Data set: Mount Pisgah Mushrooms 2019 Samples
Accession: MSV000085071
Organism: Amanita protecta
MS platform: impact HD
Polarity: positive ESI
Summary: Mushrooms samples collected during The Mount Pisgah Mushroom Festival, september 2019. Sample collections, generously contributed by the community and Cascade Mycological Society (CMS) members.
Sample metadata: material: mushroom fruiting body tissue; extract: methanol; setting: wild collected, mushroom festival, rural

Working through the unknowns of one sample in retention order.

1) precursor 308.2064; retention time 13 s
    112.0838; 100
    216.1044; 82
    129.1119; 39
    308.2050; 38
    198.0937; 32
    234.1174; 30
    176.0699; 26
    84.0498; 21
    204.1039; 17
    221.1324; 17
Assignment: Unassigned.

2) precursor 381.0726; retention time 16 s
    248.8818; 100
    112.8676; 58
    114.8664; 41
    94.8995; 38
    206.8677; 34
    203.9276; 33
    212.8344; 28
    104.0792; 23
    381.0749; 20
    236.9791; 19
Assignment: Reads as inorganic or metal-containing ion.

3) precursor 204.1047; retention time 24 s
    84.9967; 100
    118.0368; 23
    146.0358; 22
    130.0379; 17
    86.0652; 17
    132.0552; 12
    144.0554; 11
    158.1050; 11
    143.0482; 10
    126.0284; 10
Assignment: Not annotated.

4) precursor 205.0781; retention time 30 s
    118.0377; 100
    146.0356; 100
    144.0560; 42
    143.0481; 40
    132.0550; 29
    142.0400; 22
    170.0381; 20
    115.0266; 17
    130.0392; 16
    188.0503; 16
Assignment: Mass differences fit NH3 to 188.0503.

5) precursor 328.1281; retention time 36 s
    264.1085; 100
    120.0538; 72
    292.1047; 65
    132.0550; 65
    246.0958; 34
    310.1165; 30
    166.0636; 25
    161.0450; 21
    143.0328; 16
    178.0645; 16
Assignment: Mass differences fit H2O to 310.1165. Small ions: 132.0550 C7H6N3+.

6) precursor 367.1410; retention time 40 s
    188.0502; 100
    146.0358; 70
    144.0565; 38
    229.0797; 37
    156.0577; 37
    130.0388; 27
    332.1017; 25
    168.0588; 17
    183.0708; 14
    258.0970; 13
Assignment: Mass differences fit H2O + NH3 to 332.1017.

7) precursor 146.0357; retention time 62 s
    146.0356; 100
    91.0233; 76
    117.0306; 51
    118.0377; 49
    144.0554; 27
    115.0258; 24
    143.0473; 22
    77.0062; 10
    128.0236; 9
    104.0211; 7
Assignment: Mass differences fit H2O to 128.0236.

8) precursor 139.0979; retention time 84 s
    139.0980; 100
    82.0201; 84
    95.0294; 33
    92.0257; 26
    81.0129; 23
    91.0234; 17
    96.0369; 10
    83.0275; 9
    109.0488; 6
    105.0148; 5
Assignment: Tentative composition C6H11N4+. Much of the strong signal is not assigned to this ion.

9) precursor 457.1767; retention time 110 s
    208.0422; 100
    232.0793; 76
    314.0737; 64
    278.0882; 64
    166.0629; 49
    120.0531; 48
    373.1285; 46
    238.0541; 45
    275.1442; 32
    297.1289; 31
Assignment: Reads as calcium adduct ion (CaC15H35N3O8S+).

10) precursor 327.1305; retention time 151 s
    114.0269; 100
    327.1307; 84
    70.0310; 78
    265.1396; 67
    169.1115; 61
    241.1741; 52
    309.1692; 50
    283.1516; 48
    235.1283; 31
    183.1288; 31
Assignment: Not annotated.

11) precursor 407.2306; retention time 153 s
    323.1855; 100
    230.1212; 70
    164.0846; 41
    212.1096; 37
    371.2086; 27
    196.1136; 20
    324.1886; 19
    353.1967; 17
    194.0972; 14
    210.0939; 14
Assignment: Mass differences fit 2 H2O to 371.2086, 3 H2O to 353.1967.

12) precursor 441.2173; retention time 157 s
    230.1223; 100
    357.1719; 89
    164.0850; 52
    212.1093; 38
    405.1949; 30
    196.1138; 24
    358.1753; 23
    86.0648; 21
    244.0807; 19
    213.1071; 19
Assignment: Mass differences fit 2 H2O to 405.1949.

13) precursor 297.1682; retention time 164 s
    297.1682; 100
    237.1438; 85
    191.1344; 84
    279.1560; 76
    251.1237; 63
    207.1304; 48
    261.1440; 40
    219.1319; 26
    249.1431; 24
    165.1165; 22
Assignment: Mass differences fit H2O to 279.1560.

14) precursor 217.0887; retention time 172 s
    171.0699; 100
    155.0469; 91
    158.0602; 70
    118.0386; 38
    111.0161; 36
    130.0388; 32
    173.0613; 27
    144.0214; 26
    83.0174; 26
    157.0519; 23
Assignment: Unassigned.

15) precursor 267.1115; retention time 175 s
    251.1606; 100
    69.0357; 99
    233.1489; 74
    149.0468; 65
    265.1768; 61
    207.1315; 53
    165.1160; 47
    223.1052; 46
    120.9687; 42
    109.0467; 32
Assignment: No annotation.

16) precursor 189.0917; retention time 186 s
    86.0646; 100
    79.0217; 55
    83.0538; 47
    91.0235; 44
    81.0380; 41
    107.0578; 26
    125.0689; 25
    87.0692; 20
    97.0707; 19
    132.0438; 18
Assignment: Not annotated.

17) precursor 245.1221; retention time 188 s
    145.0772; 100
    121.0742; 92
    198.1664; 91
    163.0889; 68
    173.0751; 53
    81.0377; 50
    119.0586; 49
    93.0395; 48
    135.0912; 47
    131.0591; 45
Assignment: Not annotated.

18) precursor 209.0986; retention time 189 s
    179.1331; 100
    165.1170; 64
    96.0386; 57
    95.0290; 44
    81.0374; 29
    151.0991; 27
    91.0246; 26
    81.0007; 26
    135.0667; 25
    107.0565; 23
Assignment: Unassigned.

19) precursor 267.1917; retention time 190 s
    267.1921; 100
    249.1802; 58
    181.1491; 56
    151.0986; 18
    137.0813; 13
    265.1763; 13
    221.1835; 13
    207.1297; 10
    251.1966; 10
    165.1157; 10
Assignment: Mass differences fit H2O to 249.1802.

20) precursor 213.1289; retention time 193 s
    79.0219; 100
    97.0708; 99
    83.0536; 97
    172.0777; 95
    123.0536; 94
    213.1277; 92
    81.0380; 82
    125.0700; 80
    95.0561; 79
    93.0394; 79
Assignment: Unknown.

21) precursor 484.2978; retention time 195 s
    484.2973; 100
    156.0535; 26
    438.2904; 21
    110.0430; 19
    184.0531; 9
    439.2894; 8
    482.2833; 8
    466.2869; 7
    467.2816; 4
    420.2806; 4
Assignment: Mass differences fit H2O to 466.2869, CH2O2 to 438.2904, CH2O2 + H2O to 420.2806.

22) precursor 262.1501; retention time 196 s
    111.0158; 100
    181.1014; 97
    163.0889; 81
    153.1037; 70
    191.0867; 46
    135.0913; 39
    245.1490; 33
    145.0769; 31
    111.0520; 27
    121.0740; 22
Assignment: Not annotated.

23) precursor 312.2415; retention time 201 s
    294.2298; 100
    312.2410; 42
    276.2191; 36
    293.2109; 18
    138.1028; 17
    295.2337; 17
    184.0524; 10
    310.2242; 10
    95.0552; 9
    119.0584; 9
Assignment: Mass differences fit H2O to 294.2298, 2 H2O to 276.2191.

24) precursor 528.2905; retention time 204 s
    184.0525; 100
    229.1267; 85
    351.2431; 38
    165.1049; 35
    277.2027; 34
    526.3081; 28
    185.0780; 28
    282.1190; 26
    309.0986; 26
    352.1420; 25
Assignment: No annotation.

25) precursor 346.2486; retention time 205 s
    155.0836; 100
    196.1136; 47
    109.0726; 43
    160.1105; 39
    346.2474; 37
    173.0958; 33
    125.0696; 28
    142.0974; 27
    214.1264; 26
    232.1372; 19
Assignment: Small ions: 142.0974 C6H12N3O+.

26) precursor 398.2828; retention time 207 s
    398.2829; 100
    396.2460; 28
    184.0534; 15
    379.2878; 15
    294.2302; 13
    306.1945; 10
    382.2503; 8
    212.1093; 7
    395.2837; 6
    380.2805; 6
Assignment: Unassigned.

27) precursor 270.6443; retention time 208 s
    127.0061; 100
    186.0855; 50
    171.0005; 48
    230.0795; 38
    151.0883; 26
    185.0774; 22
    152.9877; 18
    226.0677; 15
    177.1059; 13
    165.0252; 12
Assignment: No annotation.

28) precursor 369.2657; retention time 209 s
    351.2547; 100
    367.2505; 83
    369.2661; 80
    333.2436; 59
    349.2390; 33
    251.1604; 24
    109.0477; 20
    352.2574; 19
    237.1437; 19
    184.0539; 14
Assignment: Mass differences fit H2O to 351.2547, 2 H2O to 333.2436.

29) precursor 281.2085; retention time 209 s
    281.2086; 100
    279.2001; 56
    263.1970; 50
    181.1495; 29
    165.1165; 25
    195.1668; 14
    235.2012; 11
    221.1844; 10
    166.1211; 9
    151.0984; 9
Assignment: Mass differences fit H2O to 263.1970.

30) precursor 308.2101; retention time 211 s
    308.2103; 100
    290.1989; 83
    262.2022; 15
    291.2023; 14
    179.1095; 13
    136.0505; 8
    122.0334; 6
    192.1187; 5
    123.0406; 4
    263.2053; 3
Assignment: Mass differences fit H2O to 290.1989. Tentative formulas, best first: C13H31N3O3P+ (score 0.10, explains 41%).
